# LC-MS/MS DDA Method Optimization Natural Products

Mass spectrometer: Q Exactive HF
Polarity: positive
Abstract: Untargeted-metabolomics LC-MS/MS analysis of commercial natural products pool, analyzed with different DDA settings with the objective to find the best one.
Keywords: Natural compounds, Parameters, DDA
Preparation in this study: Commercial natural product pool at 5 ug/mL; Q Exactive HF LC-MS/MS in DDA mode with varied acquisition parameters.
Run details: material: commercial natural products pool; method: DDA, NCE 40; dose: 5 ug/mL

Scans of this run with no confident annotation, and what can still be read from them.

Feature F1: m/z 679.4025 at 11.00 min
197.0784 → 63 C8H14NaO4+
255.1200 → 54 C11H20NaO5+
429.2608 → 140 C24H38NaO5+
447.2712 → 833 C24H40NaO6+
465.2819 → 676 C24H42NaO7+
469.2921 → 87 C27H42NaO5+
487.3026 → 320 C27H44NaO6+
527.3336 → 69 C30H48NaO6+
567.3653 → 268
585.3756 → 190 C33H54NaO7+
603.3864 → 91 C33H56NaO8+
643.3809 → 179
661.3915 → 999 C35H58NaO10+
679.4022 → 838 C35H60NaO11+ (precursor)
ID: [M+Na]+ of C35H60O11; a weak lead is Monensin B, COC(C(C)C(=O)O)C(C)C1OC2(CCC(C)(C3CCC(C)(C4OC(C5OC(O)(CO)C(C)CC5C)CC4C)O3)O2)CC(O)C1C or something close to it. Class: Fatty Acyls. Confidence 0.52.
Chance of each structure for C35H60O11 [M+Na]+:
Monensin B, COC(C(C)C(=O)O)C(C)C1OC2(CCC(C)(C3CCC(C)(C4OC(C5OC(O)(CO)C(C)CC5C)CC4C)O3)O2)CC(O)C1C 0.43
not listed 0.57

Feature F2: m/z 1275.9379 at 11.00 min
100.0397 → 319 C4H6NO2+
100.1124 → 987 C6H14N+
114.0915 → 304 C6H12NO+
128.1071 → 414 C7H14NO+
156.1019 → 380 C8H14NO2+
156.1383 → 734 C9H18NO+
166.1226 → 416 C10H16NO+
171.1491 → 487 C9H19N2O+
199.1440 → 999 C10H19N2O2+
210.1488 → 327 C12H20NO2+
224.1642 → 825 C13H22NO2+
241.1909 → 242 C13H25N2O2+
298.2122 → 304 C15H28N3O3+
323.2326 → 297 C18H31N2O3+
ID: [M+NH4]+ of C66H119N11O12; a weak lead is CC=CCC(C)C(O)C1C(=O)NC(CC)C(=O)N(C)C(CC(C)C)C(=O)N(C)C(CC(C)C)C(=O)NC(C(C)C)C(=O)N(C)C(CC(C)C)C(=O)NC(C)C(=O)NC(C)C(=O)N(C)C(CC(C)C)C(=O)N(C)C(CC(C)C)C(=O)N(C)C(C(C)C)C(=O)N1C or something close to it. Confidence 0.52.

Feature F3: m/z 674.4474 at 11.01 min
107.0859 → 407 C8H11+
109.1015 → 105 C8H13+
111.0807 → 91 C7H11O+
121.0650 → 74 C8H9O+
123.0806 → 142 C8H11O+
125.0600 → 84 C7H9O2+
125.0962 → 999 C8H13O+
149.0961 → 593 C10H13O+
163.1117 → 71 C11H15O+
165.1274 → 72 C11H17O+
167.1067 → 179 C10H15O2+
189.1274 → 77 C13H17O+
247.1692 → 186 C16H23O2+
265.1796 → 122 C16H25O3+
ID: [M+NH4]+ of C35H60O11; a weak lead is Monensin B, COC(C(C)C(=O)O)C(C)C1OC2(CCC(C)(C3CCC(C)(C4OC(C5OC(O)(CO)C(C)CC5C)CC4C)O3)O2)CC(O)C1C or something close to it. Confidence 0.52.
Chance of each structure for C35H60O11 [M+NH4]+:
Monensin B, COC(C(C)C(=O)O)C(C)C1OC2(CCC(C)(C3CCC(C)(C4OC(C5OC(O)(CO)C(C)CC5C)CC4C)O3)O2)CC(O)C1C 0.40
CCC1(C2OC(C3OC(O)(CO)C(C)CC3C)CC2C)CCC(C2(C)CCC3(CC(O)C(C)C(C(C)C(O)C(C)C(=O)O)O3)O2)O1 0.05
not listed 0.55

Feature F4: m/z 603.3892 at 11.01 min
57.0342 → 153 C3H5O+
69.0341 → 156 C4H5O+
85.0290 → 250 C4H5O2+
93.0703 → 153 C7H9+
95.0859 → 197 C7H11+
107.0858 → 665 C8H11+
109.0650 → 162 C7H9O+
111.0807 → 215 C7H11O+
123.0805 → 250 C8H11O+
125.0962 → 823 C8H13O+
133.1013 → 270 C10H13+
149.0961 → 999 C10H13O+
161.0961 → 233 C11H13O+
167.1067 → 184 C10H15O2+
ID: Best ion formula, uncertain: C35H55O8+. Confidence 0.78.

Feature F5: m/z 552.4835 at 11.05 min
57.0706 → 108 C4H9+
74.0970 → 999
89.0599 → 60
111.0075 → 57 C5H3O3+
112.9966 → 70
214.9583 → 52
303.3325 → 144
ID: Best ion formula, uncertain: C30H66NO7+. This spectrum alone may not be enough to confirm it. Confidence 0.64.

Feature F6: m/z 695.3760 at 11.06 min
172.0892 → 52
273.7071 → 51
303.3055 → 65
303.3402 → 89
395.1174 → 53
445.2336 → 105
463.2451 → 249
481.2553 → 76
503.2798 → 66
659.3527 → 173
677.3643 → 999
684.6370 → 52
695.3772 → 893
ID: Best ion formula, uncertain: C35H60KO11+. This ion alone may not settle the call.

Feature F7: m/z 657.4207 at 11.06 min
95.0861 → 95 C7H11+
107.0860 → 380 C8H11+
109.0652 → 78 C7H9O+
109.1015 → 94 C8H13+
111.0810 → 98 C7H11O+
123.0809 → 119 C8H11O+
125.0598 → 87 C7H9O2+
125.0963 → 999 C8H13O+
149.0960 → 613 C10H13O+
163.1123 → 80 C11H15O+
167.1070 → 201 C10H15O2+
189.1281 → 84 C13H17O+
247.1693 → 152 C16H23O2+
265.1805 → 124 C16H25O3+
ID: [M+H]+ of C35H60O11; a weak lead is Monensin B, COC(C(C)C(=O)O)C(C)C1OC2(CCC(C)(C3CCC(C)(C4OC(C5OC(O)(CO)C(C)CC5C)CC4C)O3)O2)CC(O)C1C or something close to it. Class: Fatty Acyls. Confidence 0.50.
Chance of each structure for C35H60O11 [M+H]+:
Monensin B, COC(C(C)C(=O)O)C(C)C1OC2(CCC(C)(C3CCC(C)(C4OC(C5OC(O)(CO)C(C)CC5C)CC4C)O3)O2)CC(O)C1C 0.28
CCC1(C2OC(C3OC(O)(CO)C(C)CC3C)CC2C)CCC(C2(C)CCC3(CC(O)C(C)C(C(C)C(O)C(C)C(=O)O)O3)O2)O1 0.03
not listed 0.69

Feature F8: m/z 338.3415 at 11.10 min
55.0551 → 345 C4H7+
57.0705 → 669 C4H9+
69.0705 → 999 C5H9+
71.0860 → 422 C5H11+
81.0704 → 447 C6H9+
83.0861 → 948 C6H11+
93.0699 → 227 C7H9+
95.0859 → 396 C7H11+
97.1016 → 713 C7H13+
100.0759 → 242 C5H10NO+
109.1017 → 258 C8H13+
111.1171 → 223 C8H15+
121.1014 → 250 C9H13+
135.1168 → 232 C10H15+
ID: Likely the lipid FA 22:1 amide (C22H43NO, [M+H]+). Confidence 0.84.
